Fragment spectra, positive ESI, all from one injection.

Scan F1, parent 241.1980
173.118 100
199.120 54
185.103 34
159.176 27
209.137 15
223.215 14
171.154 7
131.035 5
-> The ion is C18H25+. A better scan would help confirm this. Some main peaks are unassigned, so the spectrum may be mixed. RT 18.0 min.

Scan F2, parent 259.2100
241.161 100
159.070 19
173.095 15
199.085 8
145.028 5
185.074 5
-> Ion formula probably C18H27O+. A better scan would help confirm this. Some main peaks are unassigned, so the spectrum may be mixed. RT 18.1 min.

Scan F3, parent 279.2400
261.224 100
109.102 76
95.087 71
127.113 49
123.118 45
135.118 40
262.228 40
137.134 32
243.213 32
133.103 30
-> Not annotated. RT 18.1 min.

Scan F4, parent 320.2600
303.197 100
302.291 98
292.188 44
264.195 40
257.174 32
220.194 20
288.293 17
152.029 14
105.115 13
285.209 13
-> Ion formula probably C18H35NNaO2+. Another ion of the same compound would help confirm this. RT 18.1 min.

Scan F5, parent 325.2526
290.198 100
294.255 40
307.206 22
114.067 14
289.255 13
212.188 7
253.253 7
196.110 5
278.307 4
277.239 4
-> Ion formula probably C18H33N2O3+. A better scan would help confirm this. RT 18.4 min.

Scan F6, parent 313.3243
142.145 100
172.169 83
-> The ion is C19H41N2O+. A better scan would help confirm this. RT 18.5 min.

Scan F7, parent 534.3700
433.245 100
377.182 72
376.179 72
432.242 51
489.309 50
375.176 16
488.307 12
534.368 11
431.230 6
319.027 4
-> Ranked ion formulas (unconfirmed): C27H52NO9+, score 0.13. RT 18.7 min.

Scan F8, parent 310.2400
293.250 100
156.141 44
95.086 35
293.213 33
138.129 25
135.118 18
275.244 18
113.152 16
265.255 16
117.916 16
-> Ion formula probably C18H32NO3+. RT 19.2 min.
Peaks: m/z 95.086 C7H11+ | m/z 135.118 C10H15+ (loss of C8H17NO3) | m/z 138.129 C9H16N+ (loss of C9H16O3) | m/z 156.141 C9H18NO+ (loss of C9H14O2) | m/z 293.213 C18H29O3+ (loss of NH3)

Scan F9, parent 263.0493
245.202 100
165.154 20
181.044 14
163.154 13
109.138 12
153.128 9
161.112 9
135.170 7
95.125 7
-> Ion formula probably C13H12O4P+. A better scan would help confirm this. Some main peaks are unassigned, so the spectrum may be mixed. RT 19.5 min.

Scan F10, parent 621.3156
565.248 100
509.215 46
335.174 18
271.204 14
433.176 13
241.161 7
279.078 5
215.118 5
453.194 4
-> The ion is C33H51O7P2+. A better scan would help confirm this. RT 19.8 min.

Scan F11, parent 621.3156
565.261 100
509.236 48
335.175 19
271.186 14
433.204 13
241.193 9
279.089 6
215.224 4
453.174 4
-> The ion is C33H51O7P2+. A better scan would help confirm this. RT 19.9 min.

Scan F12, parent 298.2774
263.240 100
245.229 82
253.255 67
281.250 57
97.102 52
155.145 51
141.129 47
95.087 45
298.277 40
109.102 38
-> Ion formula probably C18H36NO2+. RT 20.0 min.
Peaks: m/z 95.087 C7H11+ | m/z 97.102 C7H13+ | m/z 109.102 C8H13+ (loss of C10H23NO2) | m/z 141.129 C9H17O+ (loss of C9H19NO) | m/z 155.145 C10H19O+ (loss of C8H17NO) | m/z 245.229 C18H29+ (loss of 2 H2O + NH3) | m/z 253.255 C17H33O+ (loss of CH3NO) | m/z 263.240 C18H31O+ (loss of H2O + NH3) | m/z 281.250 C18H33O2+ (loss of NH3) | m/z 298.277 precursor

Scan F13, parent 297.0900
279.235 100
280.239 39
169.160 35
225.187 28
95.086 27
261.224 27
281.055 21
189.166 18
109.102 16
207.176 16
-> Small ions: 109.102 C8H13+, 95.086 C7H11+. RT 20.3 min.

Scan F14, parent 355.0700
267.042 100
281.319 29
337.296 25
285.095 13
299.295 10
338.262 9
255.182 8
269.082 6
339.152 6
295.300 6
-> Reads as siloxane background ion. A better scan would help confirm this. RT 20.4 min.

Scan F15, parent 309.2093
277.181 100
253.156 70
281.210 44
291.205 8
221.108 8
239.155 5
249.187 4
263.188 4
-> The ion is C18H29O4+. A better scan would help confirm this. RT 20.5 min.

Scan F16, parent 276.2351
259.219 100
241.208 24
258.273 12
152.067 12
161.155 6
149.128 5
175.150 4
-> The ion is C18H30NO+. A better scan would help confirm this. Some main peaks are unassigned, so the spectrum may be mixed. RT 20.8 min.

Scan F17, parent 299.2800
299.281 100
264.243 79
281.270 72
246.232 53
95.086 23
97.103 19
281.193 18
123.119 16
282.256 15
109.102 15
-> Neutral losses: H2O to 281.270, H2O + NH3 to 264.243. Small ions: 97.103 C7H13+. RT 21.1 min.

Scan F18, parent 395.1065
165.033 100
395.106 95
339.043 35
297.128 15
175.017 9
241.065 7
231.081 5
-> Ranked ion formulas (unconfirmed): C22H20O5P+, score 0.19. Neutral losses: C4H8 to 339.043, H3PO4 to 297.128. RT 21.1 min.

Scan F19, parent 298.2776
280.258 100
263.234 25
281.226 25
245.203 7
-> Ion formula probably C18H36NO2+. A better scan would help confirm this. Some main peaks are unassigned, so the spectrum may be mixed. RT 21.2 min.

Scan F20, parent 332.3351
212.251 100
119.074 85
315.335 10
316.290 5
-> Ion formula probably C23H42N+. RT 21.2 min.

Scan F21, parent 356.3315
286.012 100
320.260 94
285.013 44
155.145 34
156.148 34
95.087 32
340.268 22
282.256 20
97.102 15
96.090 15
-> Small ions: 97.102 C7H13+, 95.087 C7H11+. RT 21.3 min.

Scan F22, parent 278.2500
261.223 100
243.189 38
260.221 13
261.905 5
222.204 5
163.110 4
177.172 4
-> Ion formula probably C18H32NO+. RT 21.8 min.
Peaks: m/z 261.223 C18H29O+ (loss of NH3)

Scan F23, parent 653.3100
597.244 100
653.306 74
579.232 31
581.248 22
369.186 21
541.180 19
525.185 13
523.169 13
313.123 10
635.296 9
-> Ranked ion formulas (unconfirmed): C40H46O6P+, score 0.11. RT 21.9 min.

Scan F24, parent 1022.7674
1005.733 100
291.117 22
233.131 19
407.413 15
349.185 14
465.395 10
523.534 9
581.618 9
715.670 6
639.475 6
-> [M+NH4]+ of C51H104O18; best candidate, uncertain: CC(O)COC(C)COC(C)COC(C)COC(C)COC(C)COC(C)COC(C)COC(C)COC(C)COC(C)COC(C)COC(C)COC(C)COC(C)COC(C)COC(C)CO. A better scan would help confirm this. RT 22.0 min.
Structure candidates for C51H104O18 [M+NH4]+, most likely first: CC(O)COC(C)COC(C)COC(C)COC(C)COC(C)COC(C)COC(C)COC(C)COC(C)COC(C)COC(C)COC(C)COC(C)COC(C)COC(C)COC(C)CO, p=0.55 | other, p=0.45
Peaks: m/z 291.117 C23H15+ | m/z 349.185 C23H25O3+ | m/z 465.395 C29H53O4+ | m/z 1005.733 C51H105O18+ (loss of NH3)

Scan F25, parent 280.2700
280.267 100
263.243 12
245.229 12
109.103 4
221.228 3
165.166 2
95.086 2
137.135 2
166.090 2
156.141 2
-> Neutral losses: NH3 to 263.243. RT 22.6 min.

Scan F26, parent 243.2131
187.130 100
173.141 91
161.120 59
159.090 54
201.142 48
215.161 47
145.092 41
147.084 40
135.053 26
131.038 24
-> The ion is C18H27+. Another ion of the same compound would help confirm this. Some main peaks are unassigned, so the spectrum may be mixed. RT 22.6 min.

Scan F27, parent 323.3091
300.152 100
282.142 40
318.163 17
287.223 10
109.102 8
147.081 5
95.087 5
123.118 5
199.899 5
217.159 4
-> Small ions: 123.118 C9H15+, 109.102 C8H13+, 95.087 C7H11+. RT 22.7 min.

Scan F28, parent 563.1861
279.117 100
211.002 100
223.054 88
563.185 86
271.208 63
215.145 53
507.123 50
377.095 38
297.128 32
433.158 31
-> Ranked ion formulas (unconfirmed): C24H37O11P2+, score 0.18. Neutral losses: C4H8 to 507.123. RT 22.7 min.

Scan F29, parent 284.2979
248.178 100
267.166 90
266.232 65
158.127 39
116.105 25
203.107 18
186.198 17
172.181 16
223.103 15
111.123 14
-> Ion formula probably C18H38NO+. A better scan would help confirm this. Some main peaks are unassigned, so the spectrum may be mixed. RT 22.9 min.

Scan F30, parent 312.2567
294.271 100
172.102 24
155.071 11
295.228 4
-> The ion is C18H34NO3+. A better scan would help confirm this. Some main peaks are unassigned, so the spectrum may be mixed. RT 23.1 min.

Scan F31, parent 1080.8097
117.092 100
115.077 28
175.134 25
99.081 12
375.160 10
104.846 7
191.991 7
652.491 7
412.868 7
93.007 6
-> Likely formula C54H110O19 ([M+NH4]+, ion C54H114NO19+). Class: Organooxygen compounds. RT 23.2 min.
Structure candidates for C54H110O19 [M+NH4]+, most likely first: CC(O)COC(C)COC(C)COC(C)COC(C)COC(C)COC(C)COC(C)COC(C)COC(C)COC(C)COC(C)COC(C)COC(C)COC(C)COC(C)COC(C)COC(C)CO, p=0.45 | other, p=0.55
Peaks: m/z 99.081 C6H11O+ | m/z 115.077 C6H11O2+ | m/z 117.092 C6H13O2+ | m/z 175.134 C9H19O3+ | m/z 375.160 C24H23O4+

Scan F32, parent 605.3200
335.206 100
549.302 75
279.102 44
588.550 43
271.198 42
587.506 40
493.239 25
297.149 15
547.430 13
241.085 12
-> The ion is C33H51O6P2+. A better scan would help confirm this. RT 23.5 min.

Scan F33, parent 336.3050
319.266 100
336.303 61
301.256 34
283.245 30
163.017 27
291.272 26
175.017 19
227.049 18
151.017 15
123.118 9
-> Unassigned. RT 23.6 min.

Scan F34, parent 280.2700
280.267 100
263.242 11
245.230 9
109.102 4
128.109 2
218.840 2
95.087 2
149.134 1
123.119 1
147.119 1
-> No annotation. RT 23.6 min.

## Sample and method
Organism: Mus musculus
Mass spectrometer: LTQ Orbitrap Velos
Preparation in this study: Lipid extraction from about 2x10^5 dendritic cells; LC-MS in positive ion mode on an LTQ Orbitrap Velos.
Sample metadata: material: dendritic cells; method: lipidomics, positive mode, LTQ Orbitrap Velos; treatment: untreated; time: 0 h
Study: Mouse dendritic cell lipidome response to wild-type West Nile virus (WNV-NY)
